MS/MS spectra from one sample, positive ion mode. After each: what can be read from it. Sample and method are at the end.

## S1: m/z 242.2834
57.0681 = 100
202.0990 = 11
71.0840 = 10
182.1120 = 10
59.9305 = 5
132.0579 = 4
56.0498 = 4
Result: The ion is C16H36N+. A better scan would help confirm this. Some main peaks are unassigned, so the spectrum may be mixed. Retention time: 3.4 min.

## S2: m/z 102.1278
58.0653 = 100 "C3H8N+ (loss of C3H8)"
74.9187 = 20
74.0960 = 6 "C4H12N+ (loss of C2H4)"
72.0772 = 4
Result: Likely Triethylamine, CCN(CC)CC (C6H15N, [M+H]+). Likely class: Organonitrogen compounds. Retention time: 3.6 min.
Candidates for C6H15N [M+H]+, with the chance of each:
  Triethylamine, CCN(CC)CC: 80%
  none of these: 20%

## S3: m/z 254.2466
55.0546 = 100 "C4H7+ (loss of C12H25NO)"
57.0701 = 83 "C4H9+ (loss of C12H23NO)"
69.0711 = 46 "C5H9+ (loss of C11H23NO)"
83.0835 = 29
70.0640 = 25 "C4H8N+ (loss of C12H24O)"
55.0169 = 23 "C3H3O+ (loss of C13H29N)"
71.0868 = 17 "C5H11+ (loss of C11H21NO)"
77.0362 = 17
72.0818 = 16 "C4H10N+ (loss of C12H22O)"
72.0471 = 16
58.0650 = 13 "C3H8N+ (loss of C13H24O)"
195.1063 = 11
60.0481 = 11
93.0686 = 6 "C7H9+ (loss of C9H23NO)"
154.0731 = 5
175.0864 = 5
65.0405 = 4
56.0574 = 3
105.0414 = 3
Result: Ion C16H32NO+, likely [M+H]+ of C16H31NO; structure open. Retention time: 3.8 min.

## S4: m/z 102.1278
58.0660 = 100 "C3H8N+ (loss of C3H8)"
59.0649 = 73
74.0955 = 27 "C4H12N+ (loss of C2H4)"
55.9335 = 15
51.0201 = 8
74.9172 = 4
Result: Likely Triethylamine, CCN(CC)CC (C6H15N, [M+H]+). Likely class: Organonitrogen compounds. A better scan would help confirm this. Retention time: 3.8 min.
Candidates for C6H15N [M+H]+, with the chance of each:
  Triethylamine, CCN(CC)CC: 72%
  none of these: 28%

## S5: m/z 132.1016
58.0664 = 100 "C3H8N+ (loss of C3H6O2)"
60.0846 = 10
62.9305 = 6
Result: Ion C6H14NO2+, likely [M+H]+ of C6H13NO2; structure open. Retention time: 4.0 min.
Candidates, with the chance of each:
  Alanine betaine, CC(C(=O)[O-])[N+](C)(C)C as [M+H]+: 14%
  (2-methoxy-2-oxoethyl)-trimethylazanium, COC(=O)C[N+](C)(C)C as [M]+: 6%
  Beta-alanine betaine, C[N+](C)(C)CCC(=O)[O-] as [M+H]+: 5%
  (3-hydroxy-2-oxopropyl)-trimethylazanium, C[N+](C)(C)CC(=O)CO as [M]+: 3%
  none of these: 72%

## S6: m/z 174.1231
58.0654 = 100 "C3H8N+ (loss of C4H8N2O2)"
71.0598 = 46 "C3H7N2+ (loss of C4H9NO2)"
87.0456 = 30
69.0329 = 28 "C4H5O+ (loss of C3H11N3O)"
82.0657 = 22 "C5H8N+ (loss of C2H8N2O2)"
61.0310 = 17
65.0368 = 15
59.0724 = 14
60.0801 = 13 "C3H10N+ (loss of C4H6N2O2)"
57.0311 = 12
55.0177 = 11 "C3H3O+ (loss of C4H13N3O)"
116.0573 = 8
146.0930 = 8 "C5H12N3O2+ (loss of C2H4)"
73.0255 = 7
56.0375 = 6
120.0768 = 5 "C3H10N3O2+ (loss of C4H6)"
78.0452 = 5
132.0485 = 4
Result: Best ion formula, uncertain: C7H16N3O2+. Retention time: 4.0 min.

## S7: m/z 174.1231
58.0649 = 100 "C3H8N+ (loss of C4H8N2O2)"
71.0600 = 64 "C3H7N2+ (loss of C4H9NO2)"
56.0097 = 27
132.0544 = 17
93.0575 = 16
59.0712 = 15
73.0252 = 12
78.0336 = 11 "C5H4N+ (loss of C2H12N2O2)"
55.0547 = 10 "C4H7+ (loss of C3H9N3O2)"
157.0719 = 10
74.0564 = 8
87.0462 = 7
60.0816 = 7 "C3H10N+ (loss of C4H6N2O2)"
103.0510 = 7 "C3H7N2O2+ (loss of C4H9N)"
55.0181 = 6 "C3H3O+ (loss of C4H13N3O)"
Result: Best ion formula, uncertain: C7H16N3O2+. Retention time: 4.1 min.

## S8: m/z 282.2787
57.0693 = 100 "C4H9+"
55.0540 = 99 "C4H7+"
69.0698 = 73 "C5H9+"
55.0180 = 22 "C3H3O+"
75.0217 = 18
67.0550 = 17 "C5H7+"
70.0665 = 16 "C4H8N+"
83.0861 = 16 "C6H11+ (loss of C12H25NO)"
72.0424 = 15
97.0975 = 14
86.0952 = 12 "C5H12N+ (loss of C13H24O)"
58.0728 = 10
73.0521 = 9
96.1070 = 7
81.0695 = 7 "C6H9+"
274.0788 = 7
109.0981 = 6
71.0823 = 6
108.0885 = 6
97.0623 = 5
238.2513 = 5 "C16H32N+ (loss of C2H4O)"
135.1146 = 5
79.0637 = 4
84.0759 = 3
Result: Ion C18H36NO+, likely [M+H]+ of C18H35NO; structure open. Likely class: Fatty Acyls. Retention time: 4.2 min.

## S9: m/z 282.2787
55.0550 = 100 "C4H7+"
69.0693 = 96 "C5H9+"
57.0692 = 58 "C4H9+"
79.0530 = 31 "C6H7+"
95.0828 = 29
58.0625 = 28
97.0649 = 21 "C6H9O+ (loss of C12H27N)"
67.0535 = 20 "C5H7+"
56.0480 = 20 "C3H6N+"
83.0870 = 17
93.0704 = 15 "C7H9+ (loss of C11H27NO)"
86.0578 = 15
83.0484 = 13 "C5H7O+ (loss of C13H29N)"
136.0737 = 13
72.0447 = 13 "C3H6NO+"
107.0918 = 12
111.0794 = 10 "C7H11O+ (loss of C11H25N)"
153.0776 = 9
100.0757 = 9 "C5H10NO+ (loss of C13H26)"
254.1734 = 8
82.0641 = 8 "C5H8N+"
105.0694 = 6 "C8H9+ (loss of C10H27NO)"
145.0733 = 6
97.1031 = 5
55.0177 = 4
84.0815 = 3
Result: Ion C18H36NO+, likely [M+H]+ of C18H35NO; structure open. Likely class: Fatty Acyls. Retention time: 4.2 min.

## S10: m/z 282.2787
55.0546 = 100 "C4H7+"
57.0715 = 58
69.0698 = 53 "C5H9+"
71.0860 = 30 "C5H11+"
97.0539 = 24
153.0674 = 20
91.0574 = 19
72.0449 = 10 "C3H6NO+"
198.1046 = 9
157.0917 = 9
69.0337 = 7 "C4H5O+"
243.0526 = 7
77.0384 = 6 "C6H5+"
94.0745 = 6
95.0836 = 6
138.1314 = 6
79.0521 = 5
68.0435 = 5
170.0972 = 5
53.9388 = 4
58.0653 = 4 "C3H8N+"
83.0834 = 4
121.0836 = 4
92.0480 = 4
187.1069 = 3
196.9683 = 3
Result: The ion is C18H36NO+. A better scan would help confirm this. Retention time: 4.2 min.

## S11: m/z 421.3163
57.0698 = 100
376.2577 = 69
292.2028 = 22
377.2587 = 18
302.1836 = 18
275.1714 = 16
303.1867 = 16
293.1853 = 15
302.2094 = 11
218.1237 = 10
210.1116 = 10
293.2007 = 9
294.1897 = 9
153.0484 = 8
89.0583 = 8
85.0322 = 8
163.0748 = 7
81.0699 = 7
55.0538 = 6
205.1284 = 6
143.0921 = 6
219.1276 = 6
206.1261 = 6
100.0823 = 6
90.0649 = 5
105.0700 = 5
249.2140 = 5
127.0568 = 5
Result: Neutral losses: C2H7N to 376.2577. Small ions: 105.0700 C8H9+, 89.0583 C4H9O2+, 81.0699 C6H9+, 57.0698 C4H9+, 55.0538 C4H7+. Retention time: 4.2 min.

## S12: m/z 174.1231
58.0661 = 100 "C3H8N+ (loss of C4H8N2O2)"
71.0603 = 23 "C3H7N2+ (loss of C4H9NO2)"
69.0330 = 21 "C4H5O+ (loss of C3H11N3O)"
71.0477 = 14
56.0591 = 11
81.0468 = 9
128.1039 = 8
55.0526 = 7
68.0512 = 7
94.0399 = 6 "C4H4N3+ (loss of C3H12O2)"
129.0594 = 6
59.0738 = 5
80.0480 = 5 "C5H6N+ (loss of C2H10N2O2)"
91.0546 = 5
131.0548 = 5
123.0888 = 5
Result: Best ion formula, uncertain: C7H16N3O2+. Retention time: 4.3 min.

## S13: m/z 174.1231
58.0655 = 100 "C3H8N+ (loss of C4H8N2O2)"
71.0625 = 33
79.0536 = 18 "C6H7+ (loss of CH9N3O2)"
56.0372 = 17
77.0387 = 16 "C6H5+ (loss of CH11N3O2)"
55.0186 = 11 "C3H3O+ (loss of C4H13N3O)"
121.0430 = 9
91.0530 = 7
55.0514 = 7
59.0722 = 6
102.0924 = 6 "C5H12NO+ (loss of C2H4N2O)"
59.0467 = 5
Result: Best ion formula, uncertain: C7H16N3O2+. A better scan would help confirm this. Retention time: 4.3 min.

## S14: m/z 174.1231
58.0638 = 100 "C3H8N+ (loss of C4H8N2O2)"
71.0590 = 43 "C3H7N2+ (loss of C4H9NO2)"
65.0356 = 28
72.0526 = 27
59.0718 = 26
72.0627 = 22
86.0581 = 17
155.0265 = 16
57.0307 = 14
87.0397 = 13
133.0753 = 11
132.0682 = 8
81.0424 = 8
129.0616 = 8
92.0509 = 8
60.0774 = 5
116.0552 = 4
Result: Ion C7H16N3O2+, likely [M+H]+ of C7H15N3O2; structure open. A better scan would help confirm this. Retention time: 4.3 min.

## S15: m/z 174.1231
58.0645 = 100 "C3H8N+ (loss of C4H8N2O2)"
71.0594 = 29 "C3H7N2+ (loss of C4H9NO2)"
59.0705 = 21
60.0813 = 13 "C3H10N+ (loss of C4H6N2O2)"
57.0460 = 10 "C2H5N2+ (loss of C5H11NO2)"
85.0254 = 9
65.0362 = 8
128.0558 = 7
88.0844 = 7
105.0647 = 7 "C3H9N2O2+ (loss of C4H7N)"
133.0846 = 7
86.0617 = 5
56.0322 = 5
56.0476 = 5
51.9379 = 5
116.0609 = 4
129.0712 = 4
104.0463 = 3
Result: Best ion formula, uncertain: C7H16N3O2+. Retention time: 4.4 min.

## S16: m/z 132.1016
58.0651 = 100 "C3H8N+ (loss of C3H6O2)"
60.0792 = 18
59.0697 = 16
77.0361 = 11
73.0307 = 8
67.0262 = 7
62.9274 = 5
64.9272 = 3
Result: The ion is C6H14NO2+. A better scan would help confirm this. Retention time: 4.5 min.
Candidates, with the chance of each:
  Beta-alanine betaine, C[N+](C)(C)CCC(=O)[O-] as [M]+: 23%
  Alanine betaine, CC(C(=O)[O-])[N+](C)(C)C as [M+H]+: 6%
  (3-hydroxy-2-oxopropyl)-trimethylazanium, C[N+](C)(C)CC(=O)CO as [M]+: 5%
  (2-methoxy-2-oxoethyl)-trimethylazanium, COC(=O)C[N+](C)(C)C as [M]+: 4%
  none of these: 62%

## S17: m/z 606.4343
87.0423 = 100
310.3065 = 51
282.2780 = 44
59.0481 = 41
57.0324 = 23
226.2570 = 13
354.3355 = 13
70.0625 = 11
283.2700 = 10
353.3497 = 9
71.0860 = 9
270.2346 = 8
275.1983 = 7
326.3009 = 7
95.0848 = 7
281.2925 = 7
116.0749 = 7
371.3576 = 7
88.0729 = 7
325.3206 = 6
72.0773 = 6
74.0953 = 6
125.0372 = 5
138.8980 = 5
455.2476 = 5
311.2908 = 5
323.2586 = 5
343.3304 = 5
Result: Small ions: 74.0953 C4H12N+, 71.0860 C5H11+, 59.0481 C3H7O+, 57.0324 C3H5O+. Retention time: 4.5 min.

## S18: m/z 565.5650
282.2796 = 100 "C18H36NO+"
310.3096 = 97 "C20H40NO+"
283.2790 = 26
311.3112 = 23
281.2907 = 16
61.0749 = 13 "C2H9N2+"
309.3262 = 12 "C20H41N2+"
284.2827 = 6
57.0698 = 4 "C4H9+"
67.0542 = 4
109.1006 = 4
299.3031 = 4
327.3332 = 3
272.3198 = 3
71.0850 = 3
Result: [M+H]+ of C36H72N2O2; probably N-[2-(hexadecanoylamino)ethyl]octadecanamide, CCCCCCCCCCCCCCCCCC(=O)NCCNC(=O)CCCCCCCCCCCCCCC or a near isomer. Retention time: 4.5 min.
Candidates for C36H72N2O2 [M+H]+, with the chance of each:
  N-[2-(hexadecanoylamino)ethyl]octadecanamide, CCCCCCCCCCCCCCCCCC(=O)NCCNC(=O)CCCCCCCCCCCCCCC: 72%
  none of these: 28%

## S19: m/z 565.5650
310.3102 = 100 "C20H40NO+"
282.2789 = 71 "C18H36NO+"
283.2820 = 26
311.3153 = 19
281.2928 = 15 "C18H37N2+"
309.3239 = 9 "C20H41N2+"
61.0779 = 6
57.0694 = 5 "C4H9+"
284.2912 = 4
328.3346 = 4
312.3132 = 3
59.0598 = 3
Result: [M+H]+ of C36H72N2O2; probably N-[2-(hexadecanoylamino)ethyl]octadecanamide, CCCCCCCCCCCCCCCCCC(=O)NCCNC(=O)CCCCCCCCCCCCCCC or a near isomer. Retention time: 4.6 min.
Candidates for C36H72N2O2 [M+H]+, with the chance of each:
  N-[2-(hexadecanoylamino)ethyl]octadecanamide, CCCCCCCCCCCCCCCCCC(=O)NCCNC(=O)CCCCCCCCCCCCCCC: 72%
  none of these: 28%

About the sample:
Organism listed for the study: Marine sponges, algae and tunicates
Study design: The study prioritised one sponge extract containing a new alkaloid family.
Extract: n-BuOH partition of EtOH extract
Material: marine sponge n-BuOH extract
Method: UPLC-QTOF MS/MS, Agilent 6545
Project: Marine Specimens Lab
Repository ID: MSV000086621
